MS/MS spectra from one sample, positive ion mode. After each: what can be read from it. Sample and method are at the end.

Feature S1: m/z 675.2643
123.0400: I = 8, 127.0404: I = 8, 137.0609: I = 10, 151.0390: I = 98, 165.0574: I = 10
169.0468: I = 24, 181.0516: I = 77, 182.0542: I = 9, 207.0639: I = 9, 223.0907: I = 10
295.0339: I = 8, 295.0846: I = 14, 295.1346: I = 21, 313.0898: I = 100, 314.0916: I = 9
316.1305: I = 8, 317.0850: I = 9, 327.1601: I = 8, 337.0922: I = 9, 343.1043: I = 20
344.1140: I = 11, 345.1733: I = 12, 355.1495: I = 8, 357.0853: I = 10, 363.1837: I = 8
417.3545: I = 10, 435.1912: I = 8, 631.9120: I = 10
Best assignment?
[M+H]+ of C34H42O14; a weak lead is COc1cc(CC(CO)C(CO)Cc2ccc(OC3OC(COC(=O)c4ccc(O)c(OC)c4)C(O)C(O)C3O)c(OC)c2)ccc1O or something close to it. Estimated probability 0.54. It comes off at 3.7 min.
Structure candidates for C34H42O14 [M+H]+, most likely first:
COc1cc(CC(CO)C(CO)Cc2ccc(OC3OC(COC(=O)c4ccc(O)c(OC)c4)C(O)C(O)C3O)c(OC)c2)ccc1O, p=54%
something else, p=46%

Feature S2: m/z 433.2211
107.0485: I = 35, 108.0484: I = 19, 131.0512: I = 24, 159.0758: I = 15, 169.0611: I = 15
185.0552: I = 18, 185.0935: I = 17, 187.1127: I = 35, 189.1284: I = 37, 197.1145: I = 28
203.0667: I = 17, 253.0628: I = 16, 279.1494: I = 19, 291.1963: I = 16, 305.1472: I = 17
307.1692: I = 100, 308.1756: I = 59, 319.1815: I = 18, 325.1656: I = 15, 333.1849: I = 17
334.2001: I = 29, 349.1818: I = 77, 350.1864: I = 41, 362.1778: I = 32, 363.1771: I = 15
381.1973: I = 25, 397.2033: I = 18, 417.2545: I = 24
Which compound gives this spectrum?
C24H33O7+; most likely C24H32O7 as [M+H]+. No structure assigned. This scan alone may not settle the call. Estimated probability 0.92. It comes off at 3.8 min.

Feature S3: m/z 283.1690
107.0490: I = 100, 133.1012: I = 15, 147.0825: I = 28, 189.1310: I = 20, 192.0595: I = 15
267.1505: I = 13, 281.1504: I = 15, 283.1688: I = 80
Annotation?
C19H23O2+; most likely C19H22O2 as [M+H]+. No structure assigned. This scan alone may not settle the call. Estimated probability 0.72. It comes off at 3.8 min.

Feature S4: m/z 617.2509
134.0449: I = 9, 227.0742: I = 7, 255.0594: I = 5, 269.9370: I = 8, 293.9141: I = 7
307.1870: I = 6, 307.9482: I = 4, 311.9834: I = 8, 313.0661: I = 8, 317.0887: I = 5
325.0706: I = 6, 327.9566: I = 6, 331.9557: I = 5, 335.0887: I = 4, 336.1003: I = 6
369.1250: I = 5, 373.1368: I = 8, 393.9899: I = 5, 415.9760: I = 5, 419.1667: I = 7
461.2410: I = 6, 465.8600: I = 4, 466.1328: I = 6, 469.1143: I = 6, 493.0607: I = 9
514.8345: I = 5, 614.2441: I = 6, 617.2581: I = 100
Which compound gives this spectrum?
Tentative composition C30H42NaO12+. This scan alone may not settle the call. It comes off at 3.8 min.

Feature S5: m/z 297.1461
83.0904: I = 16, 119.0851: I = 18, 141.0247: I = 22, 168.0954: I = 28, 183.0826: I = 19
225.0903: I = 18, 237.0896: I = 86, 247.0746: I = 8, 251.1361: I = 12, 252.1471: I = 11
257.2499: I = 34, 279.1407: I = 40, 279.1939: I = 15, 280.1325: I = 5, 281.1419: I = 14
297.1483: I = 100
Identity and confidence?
Ion formula C19H21O3+; adduct and structure open. This scan alone may not settle the call. It comes off at 4.0 min.

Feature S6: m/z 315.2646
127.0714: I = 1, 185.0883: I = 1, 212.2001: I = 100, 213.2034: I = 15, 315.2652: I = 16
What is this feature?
Tentative composition C17H35N2O3+. Estimated probability 0.54. It comes off at 4.1 min.
Structure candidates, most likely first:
2-[3-(decanoylamino)propyl-dimethylazaniumyl]acetate, CCCCCCCCCC(=O)NCCC[N+](C)(C)CC(=O)[O-] as [M+H]+, p=14%
carboxymethyl-[3-(decanoylamino)propyl]-dimethylazanium, CCCCCCCCCC(=O)NCCC[N+](C)(C)CC(=O)O as [M]+, p=4%
something else, p=82%

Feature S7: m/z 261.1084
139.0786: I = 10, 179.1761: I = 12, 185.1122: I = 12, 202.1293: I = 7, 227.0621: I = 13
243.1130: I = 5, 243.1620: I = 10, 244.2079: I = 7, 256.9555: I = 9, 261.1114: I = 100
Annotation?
Tentative composition C13H18NaO4+. This scan alone may not settle the call. It comes off at 4.1 min.

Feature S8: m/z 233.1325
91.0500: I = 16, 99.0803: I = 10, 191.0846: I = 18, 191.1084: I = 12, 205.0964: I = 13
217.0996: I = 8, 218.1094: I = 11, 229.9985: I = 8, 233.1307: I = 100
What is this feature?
Precursor loses C3H6 to 191.0846. Ion formula C18H17+; adduct and structure open. This scan alone may not settle the call. It comes off at 4.2 min.

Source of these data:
Organism or sample type: Homo sapiens
Instrument: maXis
Preparation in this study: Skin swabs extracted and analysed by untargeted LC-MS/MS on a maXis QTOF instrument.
Material: skin swab
Clinical group: psoriasis
Study: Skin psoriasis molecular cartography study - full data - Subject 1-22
Keywords: Skin, Psoriasis
